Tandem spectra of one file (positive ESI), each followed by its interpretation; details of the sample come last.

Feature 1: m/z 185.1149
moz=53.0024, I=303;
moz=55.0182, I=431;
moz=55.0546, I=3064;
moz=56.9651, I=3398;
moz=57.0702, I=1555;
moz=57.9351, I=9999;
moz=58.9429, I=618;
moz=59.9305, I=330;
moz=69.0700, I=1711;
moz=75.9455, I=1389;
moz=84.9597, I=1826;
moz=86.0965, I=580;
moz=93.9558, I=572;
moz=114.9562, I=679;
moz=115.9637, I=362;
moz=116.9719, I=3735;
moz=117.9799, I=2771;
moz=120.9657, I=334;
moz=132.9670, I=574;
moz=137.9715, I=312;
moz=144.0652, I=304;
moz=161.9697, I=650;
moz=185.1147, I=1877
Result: Low-mass fragments fit 57.0702 C4H9+. It comes off at 11.2 min.

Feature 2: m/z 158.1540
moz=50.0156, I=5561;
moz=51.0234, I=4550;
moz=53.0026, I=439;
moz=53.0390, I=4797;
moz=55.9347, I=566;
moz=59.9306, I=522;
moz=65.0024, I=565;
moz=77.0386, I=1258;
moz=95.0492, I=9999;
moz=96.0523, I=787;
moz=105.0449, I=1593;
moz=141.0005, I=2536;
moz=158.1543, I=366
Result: Ion formula probably C9H20NO+. This spectrum alone may not be enough to confirm it. It comes off at 11.2 min.

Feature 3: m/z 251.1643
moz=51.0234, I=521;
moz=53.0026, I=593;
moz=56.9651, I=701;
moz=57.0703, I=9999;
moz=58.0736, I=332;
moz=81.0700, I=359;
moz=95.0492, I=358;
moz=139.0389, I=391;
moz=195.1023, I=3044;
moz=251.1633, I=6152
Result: [M+H]+ of C15H22O3; best candidate, uncertain: 3,5-Di-Tert-Butyl-4-Hydroxybenzoic Acid, CC(C)(C)c1cc(C(=O)O)cc(C(C)(C)C)c1O. Class: Benzene and substituted derivatives. It comes off at 11.2 min.
Peaks:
- 51.0234 C4H3+
- 53.0026 C3HO+
- 57.0703 C4H9+
- 195.1023 C11H15O3+ (loss of C4H8)
- 251.1633 C15H23O3+ (precursor)
Chance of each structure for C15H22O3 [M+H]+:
- 3,5-Di-Tert-Butyl-4-Hydroxybenzoic Acid, CC(C)(C)c1cc(C(=O)O)cc(C(C)(C)C)c1O 66%
- none of these 34%

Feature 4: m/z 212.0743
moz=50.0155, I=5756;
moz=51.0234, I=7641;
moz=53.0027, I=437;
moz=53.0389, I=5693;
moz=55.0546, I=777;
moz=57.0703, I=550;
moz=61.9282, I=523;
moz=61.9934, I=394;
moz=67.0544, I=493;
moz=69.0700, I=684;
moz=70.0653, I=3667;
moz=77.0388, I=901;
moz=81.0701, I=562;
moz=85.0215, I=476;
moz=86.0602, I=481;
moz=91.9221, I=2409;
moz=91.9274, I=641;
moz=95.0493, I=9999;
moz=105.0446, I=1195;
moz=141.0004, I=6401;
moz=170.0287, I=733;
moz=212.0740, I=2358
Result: Ion formula probably C10H14NO2S+. It comes off at 11.2 min.
Peaks:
- 50.0155 C4H2+•
- 51.0234 C4H3+
- 53.0027 C3HO+
- 53.0389 C4H5+
- 55.0546 C4H7+
- 57.0703 C4H9+
- 67.0544 C5H7+
- 69.0700 C5H9+
- 70.0653 C4H8N+
- 77.0388 C6H5+
- 81.0701 C6H9+
- 86.0602 C4H8NO+
- 95.0493 C6H7O+
- 141.0004 C6H5O2S+ (loss of C4H9N)
- 212.0740 C10H14NO2S+ (precursor)
Chance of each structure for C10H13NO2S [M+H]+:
- 1-(benzenesulfonyl)pyrrolidine, O=S(=O)(c1ccccc1)N1CCCC1 44%
- none of these 56%

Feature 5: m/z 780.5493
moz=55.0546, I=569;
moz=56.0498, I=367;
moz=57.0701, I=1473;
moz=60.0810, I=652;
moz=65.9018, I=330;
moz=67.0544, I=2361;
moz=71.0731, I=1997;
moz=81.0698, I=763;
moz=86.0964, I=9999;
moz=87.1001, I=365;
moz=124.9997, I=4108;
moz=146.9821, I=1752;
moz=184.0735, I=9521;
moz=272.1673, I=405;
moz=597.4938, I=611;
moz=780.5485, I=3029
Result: A weak lead: PC 36:5, C44H78NO8P, [M+H]+. It comes off at 11.2 min.
Peaks:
- 55.0546 C4H7+
- 57.0701 C4H9+
- 60.0810 C3H10N+
- 67.0544 C5H7+
- 81.0698 C6H9+
- 86.0964 C5H12N+
- 124.9997 C2H6O4P+
- 184.0735 C5H15NO4P+
- 780.5485 C44H79NO8P+ (precursor)

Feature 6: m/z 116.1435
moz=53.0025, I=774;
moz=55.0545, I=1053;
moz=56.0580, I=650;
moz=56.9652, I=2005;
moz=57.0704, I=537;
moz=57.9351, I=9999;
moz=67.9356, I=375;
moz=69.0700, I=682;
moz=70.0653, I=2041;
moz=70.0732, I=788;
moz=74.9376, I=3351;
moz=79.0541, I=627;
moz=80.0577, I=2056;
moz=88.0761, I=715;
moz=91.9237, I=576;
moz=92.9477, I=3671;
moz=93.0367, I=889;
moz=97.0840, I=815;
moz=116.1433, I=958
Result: Low-mass fragments fit 57.0704 C4H9+. It comes off at 11.2 min.

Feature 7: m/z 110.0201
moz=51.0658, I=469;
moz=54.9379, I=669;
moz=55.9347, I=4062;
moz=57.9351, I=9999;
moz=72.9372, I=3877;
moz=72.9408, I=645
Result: Reads as inorganic or metal-containing ion. It comes off at 11.2 min.

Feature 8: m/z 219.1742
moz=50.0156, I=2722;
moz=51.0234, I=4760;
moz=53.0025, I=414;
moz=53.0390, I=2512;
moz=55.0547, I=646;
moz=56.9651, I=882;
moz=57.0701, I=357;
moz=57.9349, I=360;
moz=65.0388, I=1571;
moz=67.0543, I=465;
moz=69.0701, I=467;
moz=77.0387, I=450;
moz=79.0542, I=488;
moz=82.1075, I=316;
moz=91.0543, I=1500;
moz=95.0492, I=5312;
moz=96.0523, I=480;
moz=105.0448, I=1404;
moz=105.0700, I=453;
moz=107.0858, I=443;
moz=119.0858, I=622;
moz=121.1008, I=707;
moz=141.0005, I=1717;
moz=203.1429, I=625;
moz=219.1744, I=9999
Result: Ion C15H23O+, likely [M+H]+ of C15H22O; structure open. It comes off at 11.2 min.
Peaks:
- 50.0156 C4H2+•
- 51.0234 C4H3+
- 53.0025 C3HO+
- 53.0390 C4H5+
- 55.0547 C4H7+
- 57.0701 C4H9+
- 65.0388 C5H5+
- 67.0543 C5H7+
- 69.0701 C5H9+
- 77.0387 C6H5+
- 79.0542 C6H7+
- 91.0543 C7H7+
- 95.0492 C6H7O+
- 105.0700 C8H9+
- 107.0858 C8H11+
- 119.0858 C9H11+
- 121.1008 C9H13+ (loss of C6H10O)
- 203.1429 C14H19O+ (loss of CH4)
- 219.1744 C15H23O+ (precursor)

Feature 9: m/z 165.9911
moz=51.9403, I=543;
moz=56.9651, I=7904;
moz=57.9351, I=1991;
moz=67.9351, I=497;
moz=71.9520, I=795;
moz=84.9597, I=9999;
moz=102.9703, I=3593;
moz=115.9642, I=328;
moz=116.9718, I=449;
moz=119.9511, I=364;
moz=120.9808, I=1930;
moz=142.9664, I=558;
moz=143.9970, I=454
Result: Reads as inorganic or metal-containing ion. It comes off at 11.3 min.

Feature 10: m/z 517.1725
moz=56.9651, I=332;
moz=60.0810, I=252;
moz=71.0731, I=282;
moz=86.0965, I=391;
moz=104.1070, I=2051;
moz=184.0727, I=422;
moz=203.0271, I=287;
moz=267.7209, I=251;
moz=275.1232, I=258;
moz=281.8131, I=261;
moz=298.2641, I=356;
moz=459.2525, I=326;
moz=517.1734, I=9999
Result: Low-mass fragments fit 104.1070 C5H14NO+, 86.0965 C5H12N+, 60.0810 C3H10N+. It comes off at 11.3 min.

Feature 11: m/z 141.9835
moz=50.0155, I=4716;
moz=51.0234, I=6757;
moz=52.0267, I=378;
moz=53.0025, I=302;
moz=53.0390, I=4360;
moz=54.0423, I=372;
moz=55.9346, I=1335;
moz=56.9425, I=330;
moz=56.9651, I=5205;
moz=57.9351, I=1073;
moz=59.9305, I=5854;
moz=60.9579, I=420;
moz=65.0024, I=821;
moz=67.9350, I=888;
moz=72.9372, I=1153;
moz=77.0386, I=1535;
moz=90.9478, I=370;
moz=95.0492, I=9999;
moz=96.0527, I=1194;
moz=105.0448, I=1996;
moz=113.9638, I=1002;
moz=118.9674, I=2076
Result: No annotation. It comes off at 11.3 min.

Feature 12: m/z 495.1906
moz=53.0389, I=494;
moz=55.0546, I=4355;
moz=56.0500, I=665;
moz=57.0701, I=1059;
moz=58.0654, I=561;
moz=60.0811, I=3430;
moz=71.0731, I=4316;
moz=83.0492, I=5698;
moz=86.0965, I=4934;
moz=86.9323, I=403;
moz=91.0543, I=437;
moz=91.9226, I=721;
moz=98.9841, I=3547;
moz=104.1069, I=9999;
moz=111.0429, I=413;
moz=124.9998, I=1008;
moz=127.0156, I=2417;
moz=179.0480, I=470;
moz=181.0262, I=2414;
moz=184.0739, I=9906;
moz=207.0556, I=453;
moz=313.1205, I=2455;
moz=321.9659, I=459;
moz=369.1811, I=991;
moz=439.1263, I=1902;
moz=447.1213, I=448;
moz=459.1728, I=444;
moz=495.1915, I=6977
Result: Reads as metal adduct ion. It comes off at 11.3 min.

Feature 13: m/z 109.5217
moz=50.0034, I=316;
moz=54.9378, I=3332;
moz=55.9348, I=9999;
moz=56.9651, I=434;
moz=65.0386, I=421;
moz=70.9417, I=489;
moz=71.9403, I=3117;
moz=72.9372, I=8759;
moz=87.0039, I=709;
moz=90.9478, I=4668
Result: Reads as inorganic or metal-containing ion. It comes off at 11.3 min.

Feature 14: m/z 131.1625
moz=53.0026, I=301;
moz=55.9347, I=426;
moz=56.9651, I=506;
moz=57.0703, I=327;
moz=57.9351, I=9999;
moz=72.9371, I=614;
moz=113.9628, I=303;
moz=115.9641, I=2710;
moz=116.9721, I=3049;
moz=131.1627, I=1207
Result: Reads as inorganic or metal-containing ion. It comes off at 11.3 min.

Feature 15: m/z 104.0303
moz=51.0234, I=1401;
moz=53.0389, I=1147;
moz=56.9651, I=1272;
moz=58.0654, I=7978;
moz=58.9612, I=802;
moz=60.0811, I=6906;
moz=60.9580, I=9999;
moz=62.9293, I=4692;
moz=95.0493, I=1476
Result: Unassigned. It comes off at 11.3 min.

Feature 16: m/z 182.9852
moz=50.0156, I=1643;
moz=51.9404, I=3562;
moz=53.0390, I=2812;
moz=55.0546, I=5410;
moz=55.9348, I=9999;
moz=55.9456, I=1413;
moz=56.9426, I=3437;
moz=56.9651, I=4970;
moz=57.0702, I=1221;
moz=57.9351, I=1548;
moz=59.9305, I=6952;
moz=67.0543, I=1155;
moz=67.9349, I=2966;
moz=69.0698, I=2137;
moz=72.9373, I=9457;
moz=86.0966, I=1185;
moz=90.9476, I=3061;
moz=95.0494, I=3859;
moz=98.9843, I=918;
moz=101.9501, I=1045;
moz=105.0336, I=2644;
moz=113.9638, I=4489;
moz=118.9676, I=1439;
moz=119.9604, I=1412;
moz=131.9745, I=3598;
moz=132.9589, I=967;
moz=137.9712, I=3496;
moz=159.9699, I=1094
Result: Reads as inorganic or metal-containing ion. It comes off at 11.3 min.

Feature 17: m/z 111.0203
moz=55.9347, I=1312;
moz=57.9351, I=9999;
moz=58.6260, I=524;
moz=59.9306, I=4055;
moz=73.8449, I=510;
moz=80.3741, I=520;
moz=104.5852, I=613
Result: Reads as inorganic or metal-containing ion. It comes off at 11.4 min.

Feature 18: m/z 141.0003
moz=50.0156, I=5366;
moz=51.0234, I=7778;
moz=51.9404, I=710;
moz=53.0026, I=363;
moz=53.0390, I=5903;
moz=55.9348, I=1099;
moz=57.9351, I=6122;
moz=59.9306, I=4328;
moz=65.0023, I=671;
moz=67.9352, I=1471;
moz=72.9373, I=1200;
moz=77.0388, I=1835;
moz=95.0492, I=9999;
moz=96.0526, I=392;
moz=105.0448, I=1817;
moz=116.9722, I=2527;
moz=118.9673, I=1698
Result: Composition C6H5O2S+; not identified further. Some main peaks are unassigned, so the spectrum may be mixed. It comes off at 11.4 min.

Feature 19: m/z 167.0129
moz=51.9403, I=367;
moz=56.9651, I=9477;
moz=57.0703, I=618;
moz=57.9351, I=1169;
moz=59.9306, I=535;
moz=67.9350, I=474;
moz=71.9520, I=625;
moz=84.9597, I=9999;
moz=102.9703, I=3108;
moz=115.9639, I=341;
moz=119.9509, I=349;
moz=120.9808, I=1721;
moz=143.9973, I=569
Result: Reads as inorganic or metal-containing ion. It comes off at 11.4 min.

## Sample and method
Species: Homo sapiens
MS platform: Q Exactive
Sample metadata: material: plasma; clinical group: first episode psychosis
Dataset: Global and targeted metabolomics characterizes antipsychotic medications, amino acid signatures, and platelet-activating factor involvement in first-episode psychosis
